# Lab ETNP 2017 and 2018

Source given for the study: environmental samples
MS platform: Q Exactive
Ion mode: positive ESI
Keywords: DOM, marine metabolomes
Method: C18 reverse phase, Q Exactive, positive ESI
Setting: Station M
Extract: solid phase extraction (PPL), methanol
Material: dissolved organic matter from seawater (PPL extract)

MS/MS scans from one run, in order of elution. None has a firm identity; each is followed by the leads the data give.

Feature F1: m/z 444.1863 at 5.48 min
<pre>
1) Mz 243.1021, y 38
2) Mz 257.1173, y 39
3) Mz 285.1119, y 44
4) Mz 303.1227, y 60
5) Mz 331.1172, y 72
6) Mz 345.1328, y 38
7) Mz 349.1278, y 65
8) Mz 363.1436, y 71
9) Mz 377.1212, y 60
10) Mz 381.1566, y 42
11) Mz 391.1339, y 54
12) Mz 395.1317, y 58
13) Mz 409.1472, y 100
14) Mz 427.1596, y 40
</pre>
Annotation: Composition C20H30NO10+; not identified further. (p = 1.00).
Fragment ions: 243.1021: C15H15O3+; 285.1119: C17H17O4+; 303.1227: C17H19O5+; 331.1172: C18H19O6+; 345.1328: C19H21O6+ loss of CH9NO4; 349.1278: C18H21O7+ loss of C2H9NO3; 363.1436: C19H23O7+ loss of CH7NO3; 427.1596: C20H27O10+ loss of NH3

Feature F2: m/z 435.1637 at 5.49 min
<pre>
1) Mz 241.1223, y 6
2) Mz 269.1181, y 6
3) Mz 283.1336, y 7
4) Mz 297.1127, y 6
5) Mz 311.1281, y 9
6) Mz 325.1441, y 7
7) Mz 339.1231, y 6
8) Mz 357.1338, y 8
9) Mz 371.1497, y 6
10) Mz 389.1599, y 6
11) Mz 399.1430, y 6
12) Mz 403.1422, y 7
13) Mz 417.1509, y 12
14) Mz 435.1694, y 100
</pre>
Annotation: Reads as metal adduct ion. (p = 0.58)

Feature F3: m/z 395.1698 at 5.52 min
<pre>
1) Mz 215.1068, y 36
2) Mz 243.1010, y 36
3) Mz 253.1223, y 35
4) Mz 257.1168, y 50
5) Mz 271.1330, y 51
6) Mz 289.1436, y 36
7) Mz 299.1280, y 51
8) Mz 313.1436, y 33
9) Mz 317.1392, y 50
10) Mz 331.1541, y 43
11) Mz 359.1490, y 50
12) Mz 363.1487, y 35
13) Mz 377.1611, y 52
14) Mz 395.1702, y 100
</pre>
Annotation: C20H27O8+; most likely C20H26O8 as [M+H]+. No structure assigned. (p = 0.96).
Fragment ions: 215.1068: C14H15O2+; 243.1010: C15H15O3+; 253.1223: C17H17O2+; 257.1168: C16H17O3+; 271.1330: C17H19O3+; 289.1436: C17H21O4+; 299.1280: C18H19O4+ loss of C2H8O4; 313.1436: C19H21O4+ loss of CH6O4; 317.1392: C18H21O5+ loss of C2H6O3; 331.1541: C19H23O5+ loss of CH2O2 + H2O; 359.1490: C20H23O6+ loss of 2 H2O; 395.1702: C20H27O8+ (precursor)

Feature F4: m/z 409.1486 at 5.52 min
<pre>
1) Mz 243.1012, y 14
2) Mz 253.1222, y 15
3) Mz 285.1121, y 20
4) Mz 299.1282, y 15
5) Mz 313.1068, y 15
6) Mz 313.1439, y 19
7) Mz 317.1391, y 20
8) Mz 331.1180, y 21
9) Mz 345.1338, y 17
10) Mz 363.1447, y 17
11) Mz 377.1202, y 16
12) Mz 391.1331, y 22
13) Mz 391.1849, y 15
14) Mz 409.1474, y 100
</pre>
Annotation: C20H25O9+; most likely C20H24O9 as [M+H]+. No structure assigned. (p = 0.89).
Fragment ions: 243.1012: C15H15O3+; 253.1222: C17H17O2+; 285.1121: C17H17O4+; 299.1282: C18H19O4+; 313.1068: C18H17O5+ loss of C2H8O4; 313.1439: C19H21O4+ loss of CH4O5; 317.1391: C18H21O5+ loss of C2H4O4; 331.1180: C18H19O6+ loss of C2H6O3; 345.1338: C19H21O6+ loss of CH2O2 + H2O; 363.1447: C19H23O7+ loss of CH2O2; 409.1474: C20H25O9+ (precursor)

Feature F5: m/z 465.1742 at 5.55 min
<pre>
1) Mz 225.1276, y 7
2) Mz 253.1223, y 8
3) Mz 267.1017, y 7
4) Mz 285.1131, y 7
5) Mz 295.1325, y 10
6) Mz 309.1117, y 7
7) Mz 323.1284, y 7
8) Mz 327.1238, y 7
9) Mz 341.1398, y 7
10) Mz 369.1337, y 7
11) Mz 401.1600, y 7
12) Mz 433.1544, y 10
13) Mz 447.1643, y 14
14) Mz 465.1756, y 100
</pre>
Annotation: Ion formula probably C23H29O10+. This scan alone may not settle the call. (p = 0.85).
Fragment ions: 225.1276: C16H17O+; 253.1223: C17H17O2+; 267.1017: C17H15O3+; 285.1131: C17H17O4+; 295.1325: C19H19O3+; 323.1284: C20H19O4+; 369.1337: C21H21O6+ loss of C2H8O4; 401.1600: C22H25O7+ loss of CH2O2 + H2O; 447.1643: C23H27O9+ loss of H2O; 465.1756: C23H29O10+ (precursor)

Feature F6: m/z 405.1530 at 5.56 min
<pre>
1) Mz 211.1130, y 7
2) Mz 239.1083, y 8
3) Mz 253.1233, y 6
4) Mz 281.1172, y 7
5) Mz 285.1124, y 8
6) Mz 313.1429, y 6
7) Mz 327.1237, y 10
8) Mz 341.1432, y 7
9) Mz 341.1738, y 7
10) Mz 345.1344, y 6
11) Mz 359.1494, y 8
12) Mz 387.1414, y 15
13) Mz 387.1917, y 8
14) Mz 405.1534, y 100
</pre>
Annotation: Ion formula probably C21H25O8+. (p = 0.82).
Fragment ions: 253.1233: C17H17O2+; 281.1172: C18H17O3+; 285.1124: C17H17O4+; 313.1429: C19H21O4+ loss of C2H4O4; 327.1237: C19H19O5+ loss of C2H6O3; 359.1494: C20H23O6+ loss of CH2O2; 405.1534: C21H25O8+ (precursor)

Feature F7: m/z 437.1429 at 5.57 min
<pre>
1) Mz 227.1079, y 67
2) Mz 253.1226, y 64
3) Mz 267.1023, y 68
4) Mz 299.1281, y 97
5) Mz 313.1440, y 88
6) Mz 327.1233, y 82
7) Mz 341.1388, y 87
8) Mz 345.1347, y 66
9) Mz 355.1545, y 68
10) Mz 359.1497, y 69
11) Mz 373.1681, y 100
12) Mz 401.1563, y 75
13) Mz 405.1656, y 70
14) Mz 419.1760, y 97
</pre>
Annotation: Ion formula probably C21H25O10+. Possibly formed in the source. (p = 0.66).
Fragment ions: 253.1226: C17H17O2+; 267.1023: C17H15O3+; 299.1281: C18H19O4+; 313.1440: C19H21O4+; 327.1233: C19H19O5+; 341.1388: C20H21O5+ loss of CH4O5; 359.1497: C20H23O6+ loss of CH2O4

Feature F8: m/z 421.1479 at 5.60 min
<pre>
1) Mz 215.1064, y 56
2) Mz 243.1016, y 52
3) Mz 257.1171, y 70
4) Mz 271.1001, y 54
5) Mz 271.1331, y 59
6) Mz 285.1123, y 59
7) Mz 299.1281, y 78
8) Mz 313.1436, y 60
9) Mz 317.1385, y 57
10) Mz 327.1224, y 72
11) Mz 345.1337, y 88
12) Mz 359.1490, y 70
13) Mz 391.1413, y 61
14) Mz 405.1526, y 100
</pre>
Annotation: Probably not a sample metabolite as such: calcium adduct ion, CaC15H29N2O9+. (p = 0.60)

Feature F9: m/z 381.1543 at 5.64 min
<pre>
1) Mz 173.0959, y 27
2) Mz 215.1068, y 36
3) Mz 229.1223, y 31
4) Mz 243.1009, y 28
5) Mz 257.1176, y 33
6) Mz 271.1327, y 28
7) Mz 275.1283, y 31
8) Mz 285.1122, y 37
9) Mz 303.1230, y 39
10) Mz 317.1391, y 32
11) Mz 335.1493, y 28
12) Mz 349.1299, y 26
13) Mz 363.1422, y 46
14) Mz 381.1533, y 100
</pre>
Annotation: C19H25O8+; most likely C19H24O8 as [M+H]+. No structure assigned. (p = 0.92).
Fragment ions: 173.0959: C12H13O+; 215.1068: C14H15O2+; 229.1223: C15H17O2+; 243.1009: C15H15O3+; 257.1176: C16H17O3+; 271.1327: C17H19O3+; 275.1283: C16H19O4+; 285.1122: C17H17O4+ loss of C2H8O4; 303.1230: C17H19O5+ loss of C2H6O3; 317.1391: C18H21O5+ loss of CH2O2 + H2O; 335.1493: C18H23O6+ loss of CH2O2; 381.1533: C19H25O8+ (precursor)

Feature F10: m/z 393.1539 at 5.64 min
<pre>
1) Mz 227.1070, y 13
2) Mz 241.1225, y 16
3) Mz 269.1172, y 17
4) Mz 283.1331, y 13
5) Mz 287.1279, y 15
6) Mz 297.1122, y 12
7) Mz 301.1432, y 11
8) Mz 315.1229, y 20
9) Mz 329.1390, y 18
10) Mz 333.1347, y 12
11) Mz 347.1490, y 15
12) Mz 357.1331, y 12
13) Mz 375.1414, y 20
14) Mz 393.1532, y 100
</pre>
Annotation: C20H25O8+; most likely C20H24O8 as [M+H]+. No structure assigned. (p = 0.90).
Fragment ions: 227.1070: C15H15O2+; 241.1225: C16H17O2+; 269.1172: C17H17O3+; 283.1331: C18H19O3+; 287.1279: C17H19O4+; 297.1122: C18H17O4+ loss of C2H8O4; 301.1432: C18H21O4+ loss of C2H4O4; 315.1229: C18H19O5+ loss of C2H6O3; 329.1390: C19H21O5+ loss of CH2O2 + H2O; 347.1490: C19H23O6+ loss of CH2O2; 357.1331: C20H21O6+ loss of 2 H2O; 393.1532: C20H25O8+ (precursor)

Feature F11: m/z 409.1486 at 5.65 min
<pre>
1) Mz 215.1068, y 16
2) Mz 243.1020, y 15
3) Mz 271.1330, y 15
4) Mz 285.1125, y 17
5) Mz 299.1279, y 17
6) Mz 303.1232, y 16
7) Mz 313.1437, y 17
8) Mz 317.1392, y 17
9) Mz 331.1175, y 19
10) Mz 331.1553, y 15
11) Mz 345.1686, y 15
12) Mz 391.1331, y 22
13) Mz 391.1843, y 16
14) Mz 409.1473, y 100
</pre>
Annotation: C20H25O9+; most likely C20H24O9 as [M+H]+. No structure assigned. (p = 0.89).
Fragment ions: 215.1068: C14H15O2+; 243.1020: C15H15O3+; 271.1330: C17H19O3+; 285.1125: C17H17O4+; 299.1279: C18H19O4+; 303.1232: C17H19O5+; 313.1437: C19H21O4+ loss of CH4O5; 317.1392: C18H21O5+ loss of C2H4O4; 331.1175: C18H19O6+ loss of C2H6O3; 409.1473: C20H25O9+ (precursor)

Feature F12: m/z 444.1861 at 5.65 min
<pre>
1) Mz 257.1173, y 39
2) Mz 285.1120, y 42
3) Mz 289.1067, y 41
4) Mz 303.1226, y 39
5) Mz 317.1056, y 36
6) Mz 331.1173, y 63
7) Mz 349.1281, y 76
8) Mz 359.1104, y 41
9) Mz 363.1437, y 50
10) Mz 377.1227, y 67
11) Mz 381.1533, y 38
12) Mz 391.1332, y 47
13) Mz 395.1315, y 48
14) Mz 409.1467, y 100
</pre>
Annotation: Composition C20H30NO10+; not identified further. (p = 1.00).
Fragment ions: 285.1120: C17H17O4+; 303.1226: C17H19O5+; 331.1173: C18H19O6+; 349.1281: C18H21O7+ loss of C2H9NO3; 363.1437: C19H23O7+ loss of CH7NO3; 377.1227: C19H21O8+ loss of CH9NO2; 381.1533: C19H25O8+ loss of CH5NO2

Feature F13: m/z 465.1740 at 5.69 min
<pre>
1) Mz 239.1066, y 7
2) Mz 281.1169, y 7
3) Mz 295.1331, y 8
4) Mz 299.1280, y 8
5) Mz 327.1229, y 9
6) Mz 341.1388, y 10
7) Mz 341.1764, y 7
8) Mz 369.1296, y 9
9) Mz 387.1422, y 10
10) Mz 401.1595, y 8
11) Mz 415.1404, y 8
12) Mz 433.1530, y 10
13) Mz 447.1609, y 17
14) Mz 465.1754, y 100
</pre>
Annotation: C23H29O10+; most likely C23H28O10 as [M+H]+. No structure assigned. This scan alone may not settle the call. (p = 0.73).
Fragment ions: 239.1066: C16H15O2+; 281.1169: C18H17O3+; 295.1331: C19H19O3+; 299.1280: C18H19O4+; 327.1229: C19H19O5+; 341.1388: C20H21O5+; 401.1595: C22H25O7+ loss of CH2O2 + H2O; 465.1754: C23H29O10+ (precursor)

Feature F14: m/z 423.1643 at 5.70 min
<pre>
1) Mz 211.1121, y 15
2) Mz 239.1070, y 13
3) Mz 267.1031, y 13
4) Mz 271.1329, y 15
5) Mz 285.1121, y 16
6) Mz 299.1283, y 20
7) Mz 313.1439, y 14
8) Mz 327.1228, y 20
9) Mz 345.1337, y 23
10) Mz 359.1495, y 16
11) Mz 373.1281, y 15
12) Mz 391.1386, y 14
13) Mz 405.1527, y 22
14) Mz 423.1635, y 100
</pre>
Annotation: C21H27O9+; most likely C21H26O9 as [M+H]+. No structure assigned. (p = 0.87).
Fragment ions: 211.1121: C15H15O+; 239.1070: C16H15O2+; 271.1329: C17H19O3+; 285.1121: C17H17O4+; 299.1283: C18H19O4+; 313.1439: C19H21O4+; 327.1228: C19H19O5+ loss of C2H8O4; 345.1337: C19H21O6+ loss of C2H6O3; 359.1495: C20H23O6+ loss of CH2O2 + H2O; 373.1281: C20H21O7+ loss of CH6O2; 391.1386: C20H23O8+ loss of CH4O; 423.1635: C21H27O9+ (precursor)

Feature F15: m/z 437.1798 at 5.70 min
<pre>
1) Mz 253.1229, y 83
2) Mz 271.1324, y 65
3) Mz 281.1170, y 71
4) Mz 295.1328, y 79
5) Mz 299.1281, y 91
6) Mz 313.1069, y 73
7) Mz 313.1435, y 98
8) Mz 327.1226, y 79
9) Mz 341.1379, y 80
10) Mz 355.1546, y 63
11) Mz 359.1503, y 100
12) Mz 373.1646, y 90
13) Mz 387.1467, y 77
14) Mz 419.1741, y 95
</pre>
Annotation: C22H29O9+; most likely C22H28O9 as [M+H]+. No structure assigned. (p = 0.94).
Fragment ions: 253.1229: C17H17O2+; 271.1324: C17H19O3+; 295.1328: C19H19O3+; 299.1281: C18H19O4+; 313.1435: C19H21O4+; 327.1226: C19H19O5+; 341.1379: C20H21O5+ loss of C2H8O4; 355.1546: C21H23O5+ loss of CH6O4; 373.1646: C21H25O6+ loss of CH2O2 + H2O

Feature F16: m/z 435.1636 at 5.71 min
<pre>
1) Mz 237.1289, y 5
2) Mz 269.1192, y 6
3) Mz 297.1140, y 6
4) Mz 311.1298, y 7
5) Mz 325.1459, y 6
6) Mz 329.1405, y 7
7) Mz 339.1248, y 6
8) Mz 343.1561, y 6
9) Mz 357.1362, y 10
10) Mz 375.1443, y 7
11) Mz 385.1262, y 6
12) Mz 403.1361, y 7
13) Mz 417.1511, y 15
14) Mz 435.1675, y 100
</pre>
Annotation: Reads as metal adduct ion. (p = 0.58)

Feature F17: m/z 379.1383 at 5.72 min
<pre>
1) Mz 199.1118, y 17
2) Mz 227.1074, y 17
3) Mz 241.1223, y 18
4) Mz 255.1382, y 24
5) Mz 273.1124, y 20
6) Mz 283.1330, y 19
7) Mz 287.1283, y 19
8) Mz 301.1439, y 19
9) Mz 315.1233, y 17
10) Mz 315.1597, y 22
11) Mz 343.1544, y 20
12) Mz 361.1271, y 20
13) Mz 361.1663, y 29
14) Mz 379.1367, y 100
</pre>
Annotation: Composition C19H23O8+; not identified further. (p = 0.99).
Fragment ions: 199.1118: C14H15O+; 227.1074: C15H15O2+; 241.1223: C16H17O2+; 255.1382: C17H19O2+; 273.1124: C16H17O4+; 283.1330: C18H19O3+ loss of CH4O5; 287.1283: C17H19O4+ loss of C2H4O4; 301.1439: C18H21O4+ loss of CH2O4; 315.1233: C18H19O5+ loss of CH2O2 + H2O; 361.1271: C19H21O7+ loss of H2O; 379.1367: C19H23O8+ (precursor)

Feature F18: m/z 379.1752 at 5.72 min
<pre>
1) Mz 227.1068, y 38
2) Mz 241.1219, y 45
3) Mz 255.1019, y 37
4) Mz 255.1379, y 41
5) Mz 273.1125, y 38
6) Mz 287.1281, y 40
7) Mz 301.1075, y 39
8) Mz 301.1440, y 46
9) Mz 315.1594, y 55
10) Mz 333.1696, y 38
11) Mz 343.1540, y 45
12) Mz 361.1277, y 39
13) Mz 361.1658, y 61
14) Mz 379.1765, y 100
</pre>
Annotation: C20H27O7+; most likely C20H26O7 as [M+H]+. No structure assigned. (p = 0.93).
Fragment ions: 227.1068: C15H15O2+; 241.1219: C16H17O2+; 255.1379: C17H19O2+; 273.1125: C16H17O4+; 287.1281: C17H19O4+ loss of C3H8O3; 301.1075: C17H17O5+ loss of C3H10O2; 301.1440: C18H21O4+ loss of C2H6O3; 315.1594: C19H23O4+ loss of CH2O2 + H2O; 333.1696: C19H25O5+ loss of CH2O2; 343.1540: C20H23O5+ loss of 2 H2O; 379.1765: C20H27O7+ (precursor)

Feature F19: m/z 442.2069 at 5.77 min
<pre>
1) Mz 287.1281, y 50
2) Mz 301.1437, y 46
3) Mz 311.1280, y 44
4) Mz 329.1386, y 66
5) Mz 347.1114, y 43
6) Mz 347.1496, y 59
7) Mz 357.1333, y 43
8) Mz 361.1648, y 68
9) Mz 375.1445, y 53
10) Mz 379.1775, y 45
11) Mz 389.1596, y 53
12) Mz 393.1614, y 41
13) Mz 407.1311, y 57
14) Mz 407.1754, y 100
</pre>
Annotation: C21H32NO9+; most likely C21H28O9 as [M+NH4]+. No structure assigned. (p = 0.95).
Fragment ions: 301.1437: C18H21O4+; 311.1280: C19H19O4+; 329.1386: C19H21O5+; 347.1496: C19H23O6+ loss of C2H9NO3; 357.1333: C20H21O6+ loss of CH11NO3; 361.1648: C20H25O6+ loss of CH7NO3; 375.1445: C20H23O7+ loss of CH9NO2; 389.1596: C21H25O7+ loss of 2 H2O + NH3

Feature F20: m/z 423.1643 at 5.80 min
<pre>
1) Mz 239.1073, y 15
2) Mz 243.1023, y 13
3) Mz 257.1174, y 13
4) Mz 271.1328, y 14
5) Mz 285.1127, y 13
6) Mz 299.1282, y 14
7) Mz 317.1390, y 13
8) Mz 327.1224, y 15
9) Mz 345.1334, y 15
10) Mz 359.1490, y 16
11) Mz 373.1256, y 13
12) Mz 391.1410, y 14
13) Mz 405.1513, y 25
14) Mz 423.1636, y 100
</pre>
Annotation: C21H27O9+; most likely C21H26O9 as [M+H]+. No structure assigned. (p = 0.86).
Fragment ions: 239.1073: C16H15O2+; 243.1023: C15H15O3+; 257.1174: C16H17O3+; 271.1328: C17H19O3+; 285.1127: C17H17O4+; 299.1282: C18H19O4+; 317.1390: C18H21O5+; 327.1224: C19H19O5+ loss of C2H8O4; 345.1334: C19H21O6+ loss of C2H6O3; 359.1490: C20H23O6+ loss of CH2O2 + H2O; 423.1636: C21H27O9+ (precursor)

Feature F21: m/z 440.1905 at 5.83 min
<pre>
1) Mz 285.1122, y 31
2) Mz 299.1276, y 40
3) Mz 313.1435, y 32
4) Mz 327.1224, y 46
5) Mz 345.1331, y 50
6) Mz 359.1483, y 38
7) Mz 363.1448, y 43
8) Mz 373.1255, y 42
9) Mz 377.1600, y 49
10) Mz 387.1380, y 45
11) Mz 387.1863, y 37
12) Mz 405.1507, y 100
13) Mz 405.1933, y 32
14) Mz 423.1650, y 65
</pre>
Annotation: Composition C21H30NO9+; not identified further. (p = 1.00).
Fragment ions: 299.1276: C18H19O4+; 313.1435: C19H21O4+; 327.1224: C19H19O5+; 345.1331: C19H21O6+ loss of C2H9NO3; 359.1483: C20H23O6+ loss of CH7NO3; 363.1448: C19H23O7+ loss of C2H7NO2; 377.1600: C20H25O7+ loss of CH5NO2; 423.1650: C21H27O9+ loss of NH3

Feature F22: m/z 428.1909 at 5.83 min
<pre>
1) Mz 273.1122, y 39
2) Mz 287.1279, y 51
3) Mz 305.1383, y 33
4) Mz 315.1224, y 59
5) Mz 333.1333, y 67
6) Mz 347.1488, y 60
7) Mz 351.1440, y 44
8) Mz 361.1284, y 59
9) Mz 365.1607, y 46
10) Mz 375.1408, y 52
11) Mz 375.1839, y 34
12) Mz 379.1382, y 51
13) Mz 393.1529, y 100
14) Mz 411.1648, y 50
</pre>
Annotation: C20H30NO9+; most likely C20H26O9 as [M+NH4]+. No structure assigned. (p = 0.97).
Fragment ions: 287.1279: C17H19O4+; 305.1383: C17H21O5+; 315.1224: C18H19O5+; 333.1333: C18H21O6+ loss of C2H9NO3; 347.1488: C19H23O6+ loss of CH7NO3; 351.1440: C18H23O7+ loss of C2H7NO2; 361.1284: C19H21O7+ loss of CH9NO2; 379.1382: C19H23O8+ loss of CH7NO; 411.1648: C20H27O9+ loss of NH3

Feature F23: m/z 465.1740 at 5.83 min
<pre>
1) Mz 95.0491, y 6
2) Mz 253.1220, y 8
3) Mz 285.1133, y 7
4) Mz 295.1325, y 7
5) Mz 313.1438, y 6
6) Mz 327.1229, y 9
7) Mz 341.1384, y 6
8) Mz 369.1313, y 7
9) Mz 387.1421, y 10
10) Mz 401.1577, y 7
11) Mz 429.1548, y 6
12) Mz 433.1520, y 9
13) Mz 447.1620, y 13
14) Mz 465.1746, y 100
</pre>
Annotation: Ion formula probably C23H29O10+. This scan alone may not settle the call. (p = 0.80).
Fragment ions: 95.0491: C6H7O+; 253.1220: C17H17O2+; 295.1325: C19H19O3+; 313.1438: C19H21O4+; 327.1229: C19H19O5+; 341.1384: C20H21O5+; 429.1548: C23H25O8+ loss of 2 H2O; 465.1746: C23H29O10+ (precursor)

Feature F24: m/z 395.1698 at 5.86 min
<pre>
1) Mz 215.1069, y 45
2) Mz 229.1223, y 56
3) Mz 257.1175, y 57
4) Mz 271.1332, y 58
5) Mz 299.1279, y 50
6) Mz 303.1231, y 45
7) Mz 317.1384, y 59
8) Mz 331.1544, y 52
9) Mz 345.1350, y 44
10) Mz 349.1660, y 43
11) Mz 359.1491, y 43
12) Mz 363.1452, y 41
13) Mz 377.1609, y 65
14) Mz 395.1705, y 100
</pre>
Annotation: C20H27O8+; most likely C20H26O8 as [M+H]+. No structure assigned. (p = 0.97).
Fragment ions: 215.1069: C14H15O2+; 229.1223: C15H17O2+; 257.1175: C16H17O3+; 271.1332: C17H19O3+; 299.1279: C18H19O4+ loss of C2H8O4; 303.1231: C17H19O5+ loss of C3H8O3; 317.1384: C18H21O5+ loss of C2H6O3; 331.1544: C19H23O5+ loss of CH2O2 + H2O; 359.1491: C20H23O6+ loss of 2 H2O; 395.1705: C20H27O8+ (precursor)

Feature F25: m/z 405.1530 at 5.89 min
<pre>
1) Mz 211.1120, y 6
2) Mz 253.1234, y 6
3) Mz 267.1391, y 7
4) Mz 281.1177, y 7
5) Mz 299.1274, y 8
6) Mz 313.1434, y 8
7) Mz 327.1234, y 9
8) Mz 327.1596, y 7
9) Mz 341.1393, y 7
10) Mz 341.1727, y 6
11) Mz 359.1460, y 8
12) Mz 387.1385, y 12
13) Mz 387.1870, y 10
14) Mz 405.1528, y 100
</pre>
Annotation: Ion formula probably C21H25O8+. This scan alone may not settle the call. (p = 0.84).
Fragment ions: 211.1120: C15H15O+; 281.1177: C18H17O3+; 299.1274: C18H19O4+; 313.1434: C19H21O4+ loss of C2H4O4; 327.1234: C19H19O5+ loss of C2H6O3; 327.1596: C20H23O4+ loss of CH2O4; 341.1393: C20H21O5+ loss of CH2O2 + H2O; 405.1528: C21H25O8+ (precursor)

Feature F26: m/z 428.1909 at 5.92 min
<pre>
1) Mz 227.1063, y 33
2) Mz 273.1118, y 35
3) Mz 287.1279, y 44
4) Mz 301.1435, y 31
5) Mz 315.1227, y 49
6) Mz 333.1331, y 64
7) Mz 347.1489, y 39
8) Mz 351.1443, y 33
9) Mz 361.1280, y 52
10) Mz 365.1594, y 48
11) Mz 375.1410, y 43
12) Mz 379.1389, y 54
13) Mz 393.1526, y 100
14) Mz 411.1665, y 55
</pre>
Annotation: C20H30NO9+; most likely C20H26O9 as [M+NH4]+. No structure assigned. (p = 0.96).
Fragment ions: 227.1063: C15H15O2+; 287.1279: C17H19O4+; 301.1435: C18H21O4+; 315.1227: C18H19O5+; 333.1331: C18H21O6+ loss of C2H9NO3; 347.1489: C19H23O6+ loss of CH7NO3; 351.1443: C18H23O7+ loss of C2H7NO2; 361.1280: C19H21O7+ loss of CH9NO2; 365.1594: C19H25O7+ loss of CH5NO2; 379.1389: C19H23O8+ loss of CH7NO

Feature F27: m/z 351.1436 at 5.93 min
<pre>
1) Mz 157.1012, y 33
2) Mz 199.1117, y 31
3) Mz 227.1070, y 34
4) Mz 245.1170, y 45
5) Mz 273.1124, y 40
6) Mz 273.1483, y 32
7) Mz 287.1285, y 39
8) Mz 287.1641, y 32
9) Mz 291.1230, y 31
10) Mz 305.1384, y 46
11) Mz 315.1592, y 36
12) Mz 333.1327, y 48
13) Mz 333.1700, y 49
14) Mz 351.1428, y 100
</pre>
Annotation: C18H23O7+; most likely C18H22O7 as [M+H]+. No structure assigned. (p = 0.89).
Fragment ions: 157.1012: C12H13+; 199.1117: C14H15O+; 227.1070: C15H15O2+; 245.1170: C15H17O3+; 273.1124: C16H17O4+ loss of C2H6O3; 273.1483: C17H21O3+ loss of CH2O4; 287.1285: C17H19O4+ loss of CH2O2 + H2O; 291.1230: C16H19O5+ loss of C2H4O2; 305.1384: C17H21O5+ loss of CH2O2; 333.1327: C18H21O6+ loss of H2O; 351.1428: C18H23O7+ (precursor)

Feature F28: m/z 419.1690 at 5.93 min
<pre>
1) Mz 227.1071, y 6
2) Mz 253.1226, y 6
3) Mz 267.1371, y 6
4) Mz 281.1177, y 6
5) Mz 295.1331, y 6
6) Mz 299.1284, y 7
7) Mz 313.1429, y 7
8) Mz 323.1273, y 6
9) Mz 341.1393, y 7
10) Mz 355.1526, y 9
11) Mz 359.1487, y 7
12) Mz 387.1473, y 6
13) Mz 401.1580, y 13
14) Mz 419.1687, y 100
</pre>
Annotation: Reads as metal adduct ion. (p = 0.69)

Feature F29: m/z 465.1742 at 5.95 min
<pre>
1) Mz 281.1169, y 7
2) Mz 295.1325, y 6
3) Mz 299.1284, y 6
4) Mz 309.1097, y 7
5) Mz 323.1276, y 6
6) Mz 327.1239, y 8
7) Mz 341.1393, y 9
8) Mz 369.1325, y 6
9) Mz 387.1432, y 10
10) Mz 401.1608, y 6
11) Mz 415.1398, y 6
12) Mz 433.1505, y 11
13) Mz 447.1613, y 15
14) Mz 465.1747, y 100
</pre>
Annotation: Ion formula probably C23H29O10+. This scan alone may not settle the call. (p = 0.85).
Fragment ions: 281.1169: C18H17O3+; 295.1325: C19H19O3+; 299.1284: C18H19O4+; 323.1276: C20H19O4+; 341.1393: C20H21O5+; 369.1325: C21H21O6+ loss of C2H8O4; 387.1432: C21H23O7+ loss of C2H6O3; 401.1608: C22H25O7+ loss of CH2O2 + H2O; 415.1398: C22H23O8+ loss of CH6O2; 433.1505: C22H25O9+ loss of CH4O; 465.1747: C23H29O10+ (precursor)
